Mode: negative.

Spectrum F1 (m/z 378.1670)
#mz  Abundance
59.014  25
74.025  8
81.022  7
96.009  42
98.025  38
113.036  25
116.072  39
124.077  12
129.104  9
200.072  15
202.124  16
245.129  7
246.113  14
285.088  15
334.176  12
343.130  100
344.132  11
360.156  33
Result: Tentatively Asp-Phe-Val, CC(C)C(NC(=O)C(Cc1ccccc1)NC(=O)C(N)CC(=O)O)C(=O)O or a related isomer (C18H25N3O6, [M-H]-). Likely class: Polypeptides. Energy setting: 27.5.
Annotated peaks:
- 343.130: C18H19N2O5- (loss of H2O + NH3)
- 202.124: C13H16NO- (loss of C5H8N2O5)
- 200.072: C12H10NO2- (loss of C6H14N2O4)
- 129.104: C6H13N2O-
- 124.077: C7H10NO-
- 116.072: C5H10NO2-
- 113.036: C4H5N2O2-
- 98.025: C4H4NO2-
- 96.009: C4H2NO2-
- 74.025: C2H4NO2-
- 59.014: C2H3O2-
Candidates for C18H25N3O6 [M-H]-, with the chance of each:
- Asp-Phe-Val, CC(C)C(NC(=O)C(Cc1ccccc1)NC(=O)C(N)CC(=O)O)C(=O)O, p=56%
- not listed, p=44%

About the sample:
Organism listed for the study: Lycium chinense
Acquired on: Q Exactive
Title: Reference metabolome of Lycium chinense, several tissues, redundant spectra removed
